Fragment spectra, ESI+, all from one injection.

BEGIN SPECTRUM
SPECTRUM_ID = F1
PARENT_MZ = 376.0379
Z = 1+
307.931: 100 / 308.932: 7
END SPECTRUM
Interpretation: Ion formula probably C15H17Cl3N3O2+. A better scan would help confirm this. Much of the strong signal is not assigned to this ion. Elutes at 17.1 min. CE 35.

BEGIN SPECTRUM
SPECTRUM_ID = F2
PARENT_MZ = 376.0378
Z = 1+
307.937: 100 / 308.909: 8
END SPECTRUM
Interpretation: Ion formula probably C15H17Cl3N3O2+. A better scan would help confirm this. Much of the strong signal is not assigned to this ion. Elutes at 17.1 min. CE 35.

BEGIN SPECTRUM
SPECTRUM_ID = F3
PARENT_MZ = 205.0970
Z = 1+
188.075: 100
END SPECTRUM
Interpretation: Ion formula probably C11H13N2O2+. Much of the strong signal is not assigned to this ion. Elutes at 17.1 min. CE 35.

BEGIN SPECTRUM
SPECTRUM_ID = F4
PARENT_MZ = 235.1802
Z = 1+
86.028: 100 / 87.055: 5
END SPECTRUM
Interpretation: Ion formula probably C14H23N2O+. Much of the strong signal is not assigned to this ion. Elutes at 17.2 min. CE 35.

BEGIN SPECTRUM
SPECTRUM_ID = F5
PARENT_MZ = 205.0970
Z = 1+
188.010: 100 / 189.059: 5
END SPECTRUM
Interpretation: Ion formula probably C11H13N2O2+. A better scan would help confirm this. Much of the strong signal is not assigned to this ion. Elutes at 17.2 min. CE 35.

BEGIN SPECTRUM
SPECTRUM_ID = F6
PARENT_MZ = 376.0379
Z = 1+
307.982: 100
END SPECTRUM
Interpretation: Ion formula probably C15H17Cl3N3O2+. A better scan would help confirm this. Elutes at 17.2 min. CE 35.

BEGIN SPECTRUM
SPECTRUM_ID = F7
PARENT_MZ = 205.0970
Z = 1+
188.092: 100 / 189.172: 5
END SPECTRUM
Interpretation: Ion formula probably C11H13N2O2+. A better scan would help confirm this. Much of the strong signal is not assigned to this ion. Elutes at 17.2 min. CE 35.

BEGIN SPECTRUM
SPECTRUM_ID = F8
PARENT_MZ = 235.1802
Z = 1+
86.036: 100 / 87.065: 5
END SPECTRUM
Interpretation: Ion formula probably C14H23N2O+. Much of the strong signal is not assigned to this ion. Elutes at 17.2 min. CE 35.

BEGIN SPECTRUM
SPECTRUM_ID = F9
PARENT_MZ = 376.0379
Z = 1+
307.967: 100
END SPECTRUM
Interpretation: Tentatively Prochloraz, CCCN(CCOc1c(Cl)cc(Cl)cc1Cl)C(=O)n1ccnc1 or a related isomer (C15H16Cl3N3O2, [M+H]+). Confidence 0.66. Elutes at 17.2 min. CE 35.
Ranked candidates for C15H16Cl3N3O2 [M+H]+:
Prochloraz, CCCN(CCOc1c(Cl)cc(Cl)cc1Cl)C(=O)n1ccnc1: 0.47
not listed: 0.53

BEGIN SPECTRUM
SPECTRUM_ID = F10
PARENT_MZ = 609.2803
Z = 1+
195.086: 18 C7H15O6+ / 236.157: 10
365.287: 12 C26H37O+ / 366.308: 5
368.317: 10 / 395.302: 17
397.222: 94 C21H33O7+ / 398.255: 24
436.107: 14 / 448.215: 100
449.181: 23 C23H29O9+ / 577.229: 25
578.336: 9 / 592.369: 4
END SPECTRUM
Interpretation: [M+H]+ of C33H40N2O9; probably Reserpine, COC(=O)C1C2CC3c4[nH]c5cc(OC)ccc5c4CCN3CC2CC(OC(=O)c2cc(OC)c(OC)c(OC)c2)C1OC or a near isomer. A better scan would help confirm this. Confidence 0.80. Elutes at 17.2 min. CE 35.
Ranked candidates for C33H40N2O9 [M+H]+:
Reserpine, COC(=O)C1C2CC3c4[nH]c5cc(OC)ccc5c4CCN3CC2CC(OC(=O)c2cc(OC)c(OC)c(OC)c2)C1OC: 0.45
Methoserpidine, COC(=O)C1C2CC3c4[nH]c5ccc(OC)cc5c4CCN3CC2CC(OC(=O)c2cc(OC)c(OC)c(OC)c2)C1OC: 0.17
COC(=O)C1C2CC3c4[nH]c5cc(CO)ccc5c4CCN3CC2CC(OC(=O)c2cc(OC)c(OC)c(OC)c2)C1OC: 0.03
not listed: 0.35

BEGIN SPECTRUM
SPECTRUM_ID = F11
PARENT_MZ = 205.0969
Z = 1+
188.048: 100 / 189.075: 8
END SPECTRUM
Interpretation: Ion formula probably C11H13N2O2+. A better scan would help confirm this. Much of the strong signal is not assigned to this ion. Elutes at 17.2 min. CE 35.

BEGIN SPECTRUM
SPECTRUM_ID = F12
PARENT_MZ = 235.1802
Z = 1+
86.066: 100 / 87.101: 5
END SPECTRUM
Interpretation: Ion formula probably C14H23N2O+. Much of the strong signal is not assigned to this ion. Elutes at 17.2 min. CE 35.

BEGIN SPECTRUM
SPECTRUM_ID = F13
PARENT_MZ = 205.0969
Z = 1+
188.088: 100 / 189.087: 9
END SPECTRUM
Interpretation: Ion formula probably C11H13N2O2+. A better scan would help confirm this. Much of the strong signal is not assigned to this ion. Elutes at 17.2 min. CE 35.

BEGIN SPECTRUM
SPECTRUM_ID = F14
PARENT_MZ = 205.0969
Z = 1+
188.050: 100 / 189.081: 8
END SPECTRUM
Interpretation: Ion formula probably C11H13N2O2+. A better scan would help confirm this. Much of the strong signal is not assigned to this ion. Elutes at 17.2 min. CE 35.

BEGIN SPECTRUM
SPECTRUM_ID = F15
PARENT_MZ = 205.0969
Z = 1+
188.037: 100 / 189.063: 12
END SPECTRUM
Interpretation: Ion formula probably C11H13N2O2+. A better scan would help confirm this. Much of the strong signal is not assigned to this ion. Elutes at 17.3 min. CE 35.

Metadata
Organism listed for the study: Cucurbita maxima
MS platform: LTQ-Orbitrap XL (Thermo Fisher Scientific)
Run details: tissue: fruit; treatment: raw; organism: Cucurbita maxima; isolate: KDRI2022_SE67_CM0001
Dataset: LC-MS analysis of boiled squash
